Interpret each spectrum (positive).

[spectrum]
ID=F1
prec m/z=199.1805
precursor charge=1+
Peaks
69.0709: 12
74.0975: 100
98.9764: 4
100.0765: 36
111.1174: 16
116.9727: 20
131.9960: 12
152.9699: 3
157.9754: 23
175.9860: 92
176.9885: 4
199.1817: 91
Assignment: Low-mass fragments fit 111.1174 C8H15+, 100.0765 C5H10NO+, 74.0975 C4H12N+, 69.0709 C5H9+. It comes off at 10.0 min.

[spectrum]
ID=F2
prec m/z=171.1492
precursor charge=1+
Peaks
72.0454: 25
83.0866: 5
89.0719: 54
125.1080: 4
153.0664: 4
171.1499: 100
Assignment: Low-mass fragments fit 125.1080 C7H13N2+, 89.0719 C3H9N2O+, 83.0866 C6H11+, 72.0454 C3H6NO+. It comes off at 10.1 min.

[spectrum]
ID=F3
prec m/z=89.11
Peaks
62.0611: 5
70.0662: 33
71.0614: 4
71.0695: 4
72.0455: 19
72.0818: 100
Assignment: Low-mass fragments fit 72.0818 C4H10N+. It comes off at 10.1 min.

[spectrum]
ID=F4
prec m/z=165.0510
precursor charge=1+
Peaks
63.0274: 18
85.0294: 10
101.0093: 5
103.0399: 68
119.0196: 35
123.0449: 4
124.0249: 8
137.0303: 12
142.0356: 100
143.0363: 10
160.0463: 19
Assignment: Probably not a sample metabolite as such: magnesium adduct ion, MgC6H9N2O2+. It comes off at 10.1 min.

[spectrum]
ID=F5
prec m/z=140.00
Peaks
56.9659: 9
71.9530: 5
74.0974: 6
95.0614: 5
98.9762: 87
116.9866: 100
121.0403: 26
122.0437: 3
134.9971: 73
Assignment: Reads as inorganic or metal-containing ion. It comes off at 10.1 min.

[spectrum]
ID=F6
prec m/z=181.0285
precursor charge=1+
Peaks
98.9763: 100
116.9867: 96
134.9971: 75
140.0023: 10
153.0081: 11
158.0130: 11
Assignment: Probably not a sample metabolite as such: calcium adduct ion, CaC6H9N2O2+. It comes off at 10.2 min.

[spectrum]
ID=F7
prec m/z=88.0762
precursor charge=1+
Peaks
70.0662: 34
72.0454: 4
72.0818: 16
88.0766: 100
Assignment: Low-mass fragments fit 72.0818 C4H10N+, 72.0454 C3H6NO+, 70.0662 C4H8N+. It comes off at 10.2 min.

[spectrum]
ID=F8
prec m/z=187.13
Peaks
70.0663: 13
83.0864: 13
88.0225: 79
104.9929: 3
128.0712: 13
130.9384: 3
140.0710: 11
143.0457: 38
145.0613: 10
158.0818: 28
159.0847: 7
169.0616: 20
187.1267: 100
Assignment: Unknown. It comes off at 10.2 min.

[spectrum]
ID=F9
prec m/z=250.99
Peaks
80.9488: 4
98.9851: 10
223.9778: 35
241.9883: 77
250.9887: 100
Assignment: Reads as inorganic or metal-containing ion. It comes off at 10.2 min.

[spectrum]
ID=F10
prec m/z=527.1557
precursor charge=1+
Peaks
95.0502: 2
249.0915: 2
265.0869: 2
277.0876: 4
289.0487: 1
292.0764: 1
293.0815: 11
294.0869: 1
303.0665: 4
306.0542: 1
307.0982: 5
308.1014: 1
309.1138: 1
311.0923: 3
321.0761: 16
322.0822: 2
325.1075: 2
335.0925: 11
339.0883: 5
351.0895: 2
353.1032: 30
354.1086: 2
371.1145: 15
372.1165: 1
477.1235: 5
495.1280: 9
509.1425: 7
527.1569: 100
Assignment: Low-mass fragments fit 95.0502 C6H7O+. It comes off at 10.3 min.

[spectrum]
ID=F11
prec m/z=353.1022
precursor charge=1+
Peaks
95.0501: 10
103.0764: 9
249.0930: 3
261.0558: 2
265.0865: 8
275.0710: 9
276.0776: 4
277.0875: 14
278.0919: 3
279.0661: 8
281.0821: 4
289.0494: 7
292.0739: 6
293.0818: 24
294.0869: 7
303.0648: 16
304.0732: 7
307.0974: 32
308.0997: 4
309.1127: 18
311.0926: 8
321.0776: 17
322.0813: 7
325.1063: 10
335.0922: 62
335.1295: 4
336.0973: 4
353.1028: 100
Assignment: Low-mass fragments fit 103.0764 C5H11O2+, 95.0501 C6H7O+. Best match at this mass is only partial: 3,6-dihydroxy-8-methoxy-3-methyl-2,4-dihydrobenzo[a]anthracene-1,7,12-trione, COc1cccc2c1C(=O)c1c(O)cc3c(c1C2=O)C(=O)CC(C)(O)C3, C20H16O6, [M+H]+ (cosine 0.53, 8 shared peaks). It comes off at 10.3 min.

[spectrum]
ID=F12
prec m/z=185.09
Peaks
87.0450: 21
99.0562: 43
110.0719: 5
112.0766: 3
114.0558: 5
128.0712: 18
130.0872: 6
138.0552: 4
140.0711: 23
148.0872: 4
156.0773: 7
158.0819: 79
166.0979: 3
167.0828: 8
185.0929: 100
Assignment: Low-mass fragments fit 156.0773 C6H10N3O2+, 130.0872 C6H12NO2+, 110.0719 C5H8N3+, 87.0450 C4H7O2+. It comes off at 10.3 min.

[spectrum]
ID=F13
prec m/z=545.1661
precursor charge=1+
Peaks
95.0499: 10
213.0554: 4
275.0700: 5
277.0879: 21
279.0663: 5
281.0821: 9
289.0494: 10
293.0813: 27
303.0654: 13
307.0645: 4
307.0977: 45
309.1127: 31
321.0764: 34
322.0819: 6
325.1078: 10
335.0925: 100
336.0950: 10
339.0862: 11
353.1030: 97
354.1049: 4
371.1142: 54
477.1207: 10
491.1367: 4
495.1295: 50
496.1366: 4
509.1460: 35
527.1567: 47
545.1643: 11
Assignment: Low-mass fragments fit 95.0499 C6H7O+. It comes off at 10.3 min.

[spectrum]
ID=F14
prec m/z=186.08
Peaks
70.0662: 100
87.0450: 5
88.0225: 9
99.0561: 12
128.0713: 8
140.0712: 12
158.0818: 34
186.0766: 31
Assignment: Low-mass fragments fit 70.0662 C4H8N+. It comes off at 10.4 min.

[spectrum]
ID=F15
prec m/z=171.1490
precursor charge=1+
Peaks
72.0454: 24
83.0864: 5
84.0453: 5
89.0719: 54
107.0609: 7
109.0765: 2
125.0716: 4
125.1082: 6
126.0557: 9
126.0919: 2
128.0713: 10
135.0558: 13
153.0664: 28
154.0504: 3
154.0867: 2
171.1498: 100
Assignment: Low-mass fragments fit 125.1082 C7H13N2+, 89.0719 C3H9N2O+, 84.0453 C4H6NO+, 83.0864 C6H11+, 72.0454 C3H6NO+. It comes off at 10.4 min.

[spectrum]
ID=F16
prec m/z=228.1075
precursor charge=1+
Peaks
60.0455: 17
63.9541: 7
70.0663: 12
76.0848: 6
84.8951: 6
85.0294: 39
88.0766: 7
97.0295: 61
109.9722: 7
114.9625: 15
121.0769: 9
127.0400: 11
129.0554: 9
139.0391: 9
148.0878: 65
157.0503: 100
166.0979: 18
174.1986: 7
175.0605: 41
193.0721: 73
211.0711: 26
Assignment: Low-mass fragments fit 97.0295 C5H5O2+, 88.0766 C4H10NO+, 85.0294 C4H5O2+. It comes off at 10.5 min.

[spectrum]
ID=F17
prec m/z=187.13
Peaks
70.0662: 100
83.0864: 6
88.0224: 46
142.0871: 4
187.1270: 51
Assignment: No annotation. It comes off at 10.6 min.

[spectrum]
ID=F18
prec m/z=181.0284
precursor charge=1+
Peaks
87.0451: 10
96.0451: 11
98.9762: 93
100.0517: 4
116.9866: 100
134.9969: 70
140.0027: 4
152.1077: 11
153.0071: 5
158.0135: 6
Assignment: Probably not a sample metabolite as such: calcium adduct ion, CaC6H9N2O2+. It comes off at 10.6 min.

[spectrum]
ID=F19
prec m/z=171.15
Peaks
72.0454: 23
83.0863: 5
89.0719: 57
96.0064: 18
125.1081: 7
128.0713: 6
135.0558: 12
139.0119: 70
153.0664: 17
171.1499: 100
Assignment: Low-mass fragments fit 125.1081 C7H13N2+, 89.0719 C3H9N2O+, 83.0863 C6H11+, 72.0454 C3H6NO+. It comes off at 10.6 min.

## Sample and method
Organism: Caulobacter_sp
Acquired on: Q Exactive
Preparation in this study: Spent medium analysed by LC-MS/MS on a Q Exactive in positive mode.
Sample: material: spent medium; strain: URHA0033; treatment: bacterial isolate incubation in plant exudates; method: Q Exactive, positive mode, LC-MS/MS
Project: Avena isolates exudates uptake
Keywords: Avena, isolates, exudates, uptake
